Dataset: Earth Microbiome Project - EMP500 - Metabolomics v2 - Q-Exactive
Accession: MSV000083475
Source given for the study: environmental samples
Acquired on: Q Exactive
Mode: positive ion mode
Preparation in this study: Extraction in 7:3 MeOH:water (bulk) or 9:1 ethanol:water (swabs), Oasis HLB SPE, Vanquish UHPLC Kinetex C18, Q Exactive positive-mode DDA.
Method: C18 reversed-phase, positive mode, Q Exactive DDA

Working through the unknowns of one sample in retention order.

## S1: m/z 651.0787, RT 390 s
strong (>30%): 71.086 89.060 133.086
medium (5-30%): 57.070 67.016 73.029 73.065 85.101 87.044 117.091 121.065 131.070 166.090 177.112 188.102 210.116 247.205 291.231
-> Fragments with one fitting formula: 133.086 C6H13O3+, 131.070 C6H11O3+, 121.065 C8H9O+, 117.091 C6H13O2+, 89.060 C4H9O2+, 87.044 C4H7O2+, 85.101 C6H13+, 73.065 C4H9O+, 73.029 C3H5O2+, 71.086 C5H11+, 57.070 C4H9+. Commonly read as 133.086 (polyethylene glycol unit), 89.060 (polyethylene glycol unit), though other structures fit.

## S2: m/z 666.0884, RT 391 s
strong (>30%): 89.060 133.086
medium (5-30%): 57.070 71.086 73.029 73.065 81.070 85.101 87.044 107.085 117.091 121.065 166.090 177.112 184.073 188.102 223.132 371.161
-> Fragments with one fitting formula: 133.086 C6H13O3+, 121.065 C8H9O+, 117.091 C6H13O2+, 107.085 C8H11+, 89.060 C4H9O2+, 87.044 C4H7O2+, 85.101 C6H13+, 81.070 C6H9+, 73.065 C4H9O+, 73.029 C3H5O2+, 71.086 C5H11+, 57.070 C4H9+. Commonly read as 133.086 (polyethylene glycol unit), 89.060 (polyethylene glycol unit), though other structures fit.

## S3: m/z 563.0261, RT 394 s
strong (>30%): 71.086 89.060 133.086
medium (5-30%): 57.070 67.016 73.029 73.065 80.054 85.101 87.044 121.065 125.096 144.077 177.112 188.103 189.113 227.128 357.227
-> Fragments with one fitting formula: 144.077 C5H10N3O2+, 133.086 C6H13O3+, 125.096 C8H13O+, 121.065 C8H9O+, 89.060 C4H9O2+, 87.044 C4H7O2+, 85.101 C6H13+, 73.065 C4H9O+, 73.029 C3H5O2+, 71.086 C5H11+, 57.070 C4H9+. Commonly read as 133.086 (polyethylene glycol unit), 89.060 (polyethylene glycol unit), though other structures fit.

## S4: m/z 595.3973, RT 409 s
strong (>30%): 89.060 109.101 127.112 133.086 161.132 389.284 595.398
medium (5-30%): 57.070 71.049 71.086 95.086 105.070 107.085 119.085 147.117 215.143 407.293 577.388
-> Fragments with one fitting formula: 161.132 C12H17+, 147.117 C11H15+, 133.086 C6H13O3+, 127.112 C8H15O+, 119.085 C9H11+, 109.101 C8H13+, 107.085 C8H11+, 105.070 C8H9+, 95.086 C7H11+, 89.060 C4H9O2+, 71.086 C5H11+, 71.049 C4H7O+, 57.070 C4H9+. Commonly read as 133.086 (polyethylene glycol unit), 89.060 (polyethylene glycol unit), though other structures fit.

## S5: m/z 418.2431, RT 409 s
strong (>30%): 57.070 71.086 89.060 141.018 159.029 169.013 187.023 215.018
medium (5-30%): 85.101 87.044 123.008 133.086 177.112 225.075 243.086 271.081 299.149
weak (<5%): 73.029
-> Ion C20H36NO8+, likely [M+NH4]+ of C20H32O8; structure open. Estimated probability 0.88.
Peaks:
  57.070: C4H9+
  71.086: C5H11+
  73.029: C3H5O2+
  85.101: C6H13+
  87.044: C4H7O2+
  89.060: C4H9O2+
  133.086: C6H13O3+
  141.018: C6H5O4+
  159.029: C6H7O5+
  169.013: C7H5O5+
  177.112: C8H17O4+
  187.023: C7H7O6+
  215.018: C8H7O7+
  225.075: C11H13O5+
  243.086: C11H15O6+
  299.149: C15H23O6+

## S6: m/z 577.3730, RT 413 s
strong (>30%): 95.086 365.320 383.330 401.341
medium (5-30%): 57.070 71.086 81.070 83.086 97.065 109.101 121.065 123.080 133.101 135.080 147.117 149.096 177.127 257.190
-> Tentative composition C33H53O8+. Estimated probability 0.69.
Structure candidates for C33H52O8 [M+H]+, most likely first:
  1-Hydroxyvitamin D3 3-glucopyranoside, C=C1C(=CC=C2CCCC3(C)C2CCC3C(C)CCCC(C)C)CC(OC2OC(C(=O)O)C(O)C(O)C2O)CC1O: 18%
  something else: 82%
Peaks:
  57.070: C4H9+
  71.086: C5H11+
  81.070: C6H9+
  83.086: C6H11+
  95.086: C7H11+
  97.065: C6H9O+
  109.101: C8H13+
  121.065: C8H9O+
  123.080: C8H11O+
  133.101: C10H13+
  135.080: C9H11O+
  147.117: C11H15+
  149.096: C10H13O+
  177.127: C12H17O+
  257.190: C18H25O+
  365.320: C27H41+
  383.330: C27H43O+
  401.341: C27H45O2+

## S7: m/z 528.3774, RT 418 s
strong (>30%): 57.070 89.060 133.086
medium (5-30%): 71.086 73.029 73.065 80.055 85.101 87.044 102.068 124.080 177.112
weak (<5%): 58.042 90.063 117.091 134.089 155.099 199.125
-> Fragments with one fitting formula: 133.086 C6H13O3+, 89.060 C4H9O2+, 87.044 C4H7O2+, 85.101 C6H13+, 73.065 C4H9O+, 73.029 C3H5O2+, 71.086 C5H11+, 57.070 C4H9+. Commonly read as 133.086 (polyethylene glycol unit), 89.060 (polyethylene glycol unit), though other structures fit.

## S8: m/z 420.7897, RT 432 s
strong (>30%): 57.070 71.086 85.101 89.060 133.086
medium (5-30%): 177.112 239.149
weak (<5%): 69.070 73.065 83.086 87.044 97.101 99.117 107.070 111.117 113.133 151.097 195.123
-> Fragments with one fitting formula: 133.086 C6H13O3+, 89.060 C4H9O2+, 85.101 C6H13+, 71.086 C5H11+, 57.070 C4H9+. Commonly read as 133.086 (polyethylene glycol unit), 89.060 (polyethylene glycol unit), though other structures fit.

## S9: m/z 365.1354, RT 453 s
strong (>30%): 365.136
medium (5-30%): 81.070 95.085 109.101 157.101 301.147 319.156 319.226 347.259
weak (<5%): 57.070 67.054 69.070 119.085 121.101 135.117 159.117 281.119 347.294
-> Ion C20H22NaO5+, likely [M+Na]+ of C20H22O5; structure open. Estimated probability 0.85.
Peaks:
  57.070: C4H9+
  67.054: C5H7+
  69.070: C5H9+
  81.070: C6H9+
  95.085: C7H11+
  109.101: C8H13+
  119.085: C9H11+
  135.117: C10H15+
  157.101: C12H13+
  159.117: C12H15+
  365.136: C20H22NaO5+ (precursor)

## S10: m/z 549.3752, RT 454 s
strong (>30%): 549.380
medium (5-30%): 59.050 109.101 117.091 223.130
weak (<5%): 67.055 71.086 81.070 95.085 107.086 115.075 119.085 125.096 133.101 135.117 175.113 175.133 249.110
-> Fragments with one fitting formula: 135.117 C10H15+, 133.101 C10H13+, 125.096 C8H13O+, 119.085 C9H11+, 117.091 C6H13O2+, 115.075 C6H11O2+, 109.101 C8H13+, 107.086 C8H11+, 95.085 C7H11+, 81.070 C6H9+, 71.086 C5H11+, 67.055 C5H7+, 59.050 C3H7O+. Tentative formulas, best first: C30H54NaO7+ (score 0.17, explains 88%).

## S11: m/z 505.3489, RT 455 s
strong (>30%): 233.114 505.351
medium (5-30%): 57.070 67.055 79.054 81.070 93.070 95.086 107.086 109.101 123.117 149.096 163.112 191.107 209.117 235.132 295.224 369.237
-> Fragments with one fitting formula: 163.112 C11H15O+, 149.096 C10H13O+, 123.117 C9H15+, 109.101 C8H13+, 107.086 C8H11+, 95.086 C7H11+, 93.070 C7H9+, 81.070 C6H9+, 79.054 C6H7+, 67.055 C5H7+, 57.070 C4H9+.

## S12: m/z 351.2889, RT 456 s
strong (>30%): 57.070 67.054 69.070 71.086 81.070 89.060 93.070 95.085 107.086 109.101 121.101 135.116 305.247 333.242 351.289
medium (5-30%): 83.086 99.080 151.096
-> Neutral losses: C2H6O to 305.247. Fragments with one fitting formula: 151.096 C6H15O4+, 135.116 C10H15+, 109.101 C8H13+, 107.086 C8H11+, 99.080 C6H11O+, 95.085 C7H11+, 93.070 C7H9+, 89.060 C4H9O2+, 83.086 C6H11+, 81.070 C6H9+, 71.086 C5H11+, 69.070 C5H9+, 67.054 C5H7+, 57.070 C4H9+. Commonly read as 89.060 (polyethylene glycol unit), though other structures fit.

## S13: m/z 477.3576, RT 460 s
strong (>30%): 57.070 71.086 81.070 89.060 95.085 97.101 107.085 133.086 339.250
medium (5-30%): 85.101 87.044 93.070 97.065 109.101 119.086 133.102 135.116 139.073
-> Fragments with one fitting formula: 133.086 C6H13O3+, 119.086 C9H11+, 109.101 C8H13+, 107.085 C8H11+, 97.101 C7H13+, 97.065 C6H9O+, 95.085 C7H11+, 93.070 C7H9+, 89.060 C4H9O2+, 87.044 C4H7O2+, 85.101 C6H13+, 81.070 C6H9+, 71.086 C5H11+, 57.070 C4H9+. Commonly read as 133.086 (polyethylene glycol unit), 89.060 (polyethylene glycol unit), though other structures fit.

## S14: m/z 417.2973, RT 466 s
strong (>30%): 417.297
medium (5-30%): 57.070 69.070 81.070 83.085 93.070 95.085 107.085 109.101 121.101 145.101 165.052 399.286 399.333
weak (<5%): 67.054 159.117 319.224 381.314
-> Ion C24H42NaO4+, likely [M+Na]+ of C24H42O4; structure open. Estimated probability 0.74.
Peaks:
  57.070: C4H9+
  67.054: C5H7+
  69.070: C5H9+
  81.070: C6H9+
  83.085: C6H11+
  93.070: C7H9+
  95.085: C7H11+
  107.085: C8H11+
  109.101: C8H13+
  145.101: C11H13+
  159.117: C12H15+
  165.052: C7H10NaO3+
  319.224: C18H32NaO3+ loss of C6H10O
  399.286: C24H40NaO3+ loss of H2O
  417.297: C24H42NaO4+ (precursor)

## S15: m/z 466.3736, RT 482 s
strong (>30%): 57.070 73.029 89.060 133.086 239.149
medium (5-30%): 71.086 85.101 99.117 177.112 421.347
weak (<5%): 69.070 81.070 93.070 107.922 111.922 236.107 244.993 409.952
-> Ion C24H52NO7+, likely [M+NH4]+ of C24H48O7; structure open. Estimated probability 0.90.
Structure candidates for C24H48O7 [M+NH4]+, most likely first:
  CCCCCCCCCCCCCC(=O)OCCOCCOCCOCCOCCO: 7%
  CCCCCCCCCCCCCOCCOCCOCCOCCOCCOC=O (in silico): 7%
  CCCCCCCCCCCCOCCOCCOCCOCCOCCOC(C)=O: 4%
  something else: 82%
Peaks:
  57.070: C4H9+
  69.070: C5H9+
  71.086: C5H11+
  73.029: C3H5O2+
  81.070: C6H9+
  85.101: C6H13+
  99.117: C7H15+
  239.149: C10H23O6+

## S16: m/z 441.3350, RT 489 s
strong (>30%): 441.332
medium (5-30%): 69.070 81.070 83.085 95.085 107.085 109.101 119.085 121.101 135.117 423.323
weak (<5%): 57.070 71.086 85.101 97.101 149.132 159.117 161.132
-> Fragments with one fitting formula: 161.132 C12H17+, 159.117 C12H15+, 149.132 C11H17+, 135.117 C10H15+, 119.085 C9H11+, 109.101 C8H13+, 107.085 C8H11+, 97.101 C7H13+, 95.085 C7H11+, 85.101 C6H13+, 83.085 C6H11+, 81.070 C6H9+, 71.086 C5H11+, 69.070 C5H9+, 57.070 C4H9+.

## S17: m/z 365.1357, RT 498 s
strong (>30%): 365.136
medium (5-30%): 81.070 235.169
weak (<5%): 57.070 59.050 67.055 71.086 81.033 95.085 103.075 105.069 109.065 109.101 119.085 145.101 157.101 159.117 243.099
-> Tentative composition C20H22NaO5+. Another ion of the same compound would help confirm this. Estimated probability 0.58.
Peaks:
  57.070: C4H9+
  59.050: C3H7O+
  67.055: C5H7+
  71.086: C5H11+
  81.033: C5H5O+
  81.070: C6H9+
  95.085: C7H11+
  103.075: C5H11O2+
  105.069: C8H9+
  109.065: C7H9O+
  109.101: C8H13+
  119.085: C9H11+
  145.101: C11H13+
  157.101: C12H13+
  159.117: C12H15+
  243.099: C13H16NaO3+
  365.136: C20H22NaO5+ (precursor)

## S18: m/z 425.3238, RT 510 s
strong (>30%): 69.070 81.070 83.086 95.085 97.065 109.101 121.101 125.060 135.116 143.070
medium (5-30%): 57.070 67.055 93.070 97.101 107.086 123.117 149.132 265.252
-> Fragments with one fitting formula: 149.132 C11H17+, 143.070 C7H11O3+, 135.116 C10H15+, 125.060 C7H9O2+, 123.117 C9H15+, 109.101 C8H13+, 107.086 C8H11+, 97.101 C7H13+, 97.065 C6H9O+, 95.085 C7H11+, 93.070 C7H9+, 83.086 C6H11+, 81.070 C6H9+, 69.070 C5H9+, 67.055 C5H7+, 57.070 C4H9+.

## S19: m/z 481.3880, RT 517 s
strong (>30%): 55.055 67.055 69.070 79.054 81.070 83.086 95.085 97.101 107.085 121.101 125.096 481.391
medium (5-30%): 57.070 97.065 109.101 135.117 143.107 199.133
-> Tentative formulas, best first: C29H53O5+ (score 0.89, explains 91%). Under C29H53O5+: assigned ions: 199.133 C11H19O3+, 143.107 C8H15O2+, 135.117 C10H15+, 125.096 C8H13O+, 109.101 C8H13+, 107.085 C8H11+, 97.101 C7H13+, 97.065 C6H9O+, 95.085 C7H11+, 83.086 C6H11+, 81.070 C6H9+, 79.054 C6H7+, 69.070 C5H9+, 67.055 C5H7+, 57.070 C4H9+, 55.055 C4H7+.

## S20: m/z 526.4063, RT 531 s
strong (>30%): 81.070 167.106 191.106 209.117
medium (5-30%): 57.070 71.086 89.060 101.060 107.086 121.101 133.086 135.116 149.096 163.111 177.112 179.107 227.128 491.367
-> Fragments with one fitting formula: 163.111 C11H15O+, 149.096 C10H13O+, 135.116 C10H15+, 133.086 C6H13O3+, 107.086 C8H11+, 101.060 C5H9O2+, 89.060 C4H9O2+, 81.070 C6H9+, 71.086 C5H11+, 57.070 C4H9+. Commonly read as 89.060 (polyethylene glycol unit), though other structures fit.

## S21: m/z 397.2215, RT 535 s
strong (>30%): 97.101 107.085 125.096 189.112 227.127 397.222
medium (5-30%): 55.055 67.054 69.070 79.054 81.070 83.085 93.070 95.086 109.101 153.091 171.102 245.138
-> Tentative composition C21H33O7+. Another ion of the same compound would help confirm this. Estimated probability 0.87.
Peaks:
  55.055: C4H7+
  67.054: C5H7+
  69.070: C5H9+
  79.054: C6H7+
  81.070: C6H9+
  83.085: C6H11+
  93.070: C7H9+
  95.086: C7H11+
  97.101: C7H13+
  107.085: C8H11+
  109.101: C8H13+
  125.096: C8H13O+
  153.091: C9H13O2+
  171.102: C9H15O3+
  189.112: C9H17O4+
  245.138: C12H21O5+
  397.222: C21H33O7+ (precursor)

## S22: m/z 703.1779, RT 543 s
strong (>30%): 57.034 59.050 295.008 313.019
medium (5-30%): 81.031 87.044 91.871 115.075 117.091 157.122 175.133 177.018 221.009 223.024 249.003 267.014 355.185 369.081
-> Fragments with one fitting formula: 157.122 C9H17O2+, 117.091 C6H13O2+, 115.075 C6H11O2+, 87.044 C4H7O2+, 59.050 C3H7O+. Tentative formulas, best first: C38H32NaO12+ (score 0.35, explains 82%).

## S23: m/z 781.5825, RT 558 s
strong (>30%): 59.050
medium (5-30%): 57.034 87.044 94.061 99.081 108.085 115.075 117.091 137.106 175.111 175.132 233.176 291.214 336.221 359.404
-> Fragments with one fitting formula: 117.091 C6H13O2+, 115.075 C6H11O2+, 99.081 C6H11O+, 87.044 C4H7O2+, 59.050 C3H7O+, 57.034 C3H5O+.

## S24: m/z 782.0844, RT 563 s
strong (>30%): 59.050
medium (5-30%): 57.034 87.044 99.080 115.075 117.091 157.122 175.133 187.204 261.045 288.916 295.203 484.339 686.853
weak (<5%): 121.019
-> Fragments with one fitting formula: 157.122 C9H17O2+, 117.091 C6H13O2+, 115.075 C6H11O2+, 99.080 C6H11O+, 87.044 C4H7O2+, 59.050 C3H7O+, 57.034 C3H5O+.

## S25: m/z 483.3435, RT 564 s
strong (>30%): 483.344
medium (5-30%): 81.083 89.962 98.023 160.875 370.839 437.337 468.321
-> Tentative composition C29H48NaO4+.
